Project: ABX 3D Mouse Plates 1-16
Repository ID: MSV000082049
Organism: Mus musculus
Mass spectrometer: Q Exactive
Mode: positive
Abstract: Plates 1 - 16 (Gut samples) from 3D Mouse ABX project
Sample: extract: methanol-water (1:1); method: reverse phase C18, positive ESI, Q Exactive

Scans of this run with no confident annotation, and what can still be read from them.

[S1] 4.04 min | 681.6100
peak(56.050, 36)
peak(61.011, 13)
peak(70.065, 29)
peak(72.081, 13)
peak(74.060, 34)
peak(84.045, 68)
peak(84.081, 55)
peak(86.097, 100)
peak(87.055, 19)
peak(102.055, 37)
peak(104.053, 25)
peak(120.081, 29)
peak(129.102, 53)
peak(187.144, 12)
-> Low-mass fragments fit 129.102 C6H13N2O+, 120.081 C8H10N+, 102.055 C4H8NO2+, 87.055 C3H7N2O+, 86.097 C5H12N+, 84.081 C5H10N+, 84.045 C4H6NO+, 74.060 C3H8NO+, 72.081 C4H10N+, 70.065 C4H8N+, 56.050 C3H6N+. Possible markers: 120.081 (phenylalanine immonium), 86.097 (leucine or isoleucine immonium), 84.081 (lysine or pipecolate immonium). No formula scored well. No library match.

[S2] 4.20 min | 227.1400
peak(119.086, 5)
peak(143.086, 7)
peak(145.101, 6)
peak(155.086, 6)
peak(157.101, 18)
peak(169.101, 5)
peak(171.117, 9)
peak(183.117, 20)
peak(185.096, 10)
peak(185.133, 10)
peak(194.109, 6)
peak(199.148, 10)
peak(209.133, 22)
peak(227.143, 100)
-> Low-mass fragments fit 171.117 C13H15+, 169.101 C13H13+, 157.101 C12H13+, 145.101 C11H13+, 119.086 C9H11+. No formula scored well. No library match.

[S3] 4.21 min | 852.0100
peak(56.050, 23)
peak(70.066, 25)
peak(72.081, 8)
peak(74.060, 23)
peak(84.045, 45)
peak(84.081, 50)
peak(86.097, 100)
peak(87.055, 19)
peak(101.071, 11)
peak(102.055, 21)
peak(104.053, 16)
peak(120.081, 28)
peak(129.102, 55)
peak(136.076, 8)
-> Low-mass fragments fit 136.076 C8H10NO+, 129.102 C6H13N2O+, 120.081 C8H10N+, 102.055 C4H8NO2+, 101.071 C4H9N2O+, 87.055 C3H7N2O+, 86.097 C5H12N+, 84.081 C5H10N+, 84.045 C4H6NO+, 74.060 C3H8NO+, 72.081 C4H10N+, 70.066 C4H8N+, 56.050 C3H6N+. Possible markers: 120.081 (phenylalanine immonium), 86.097 (leucine or isoleucine immonium), 84.081 (lysine or pipecolate immonium). No formula scored well. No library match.
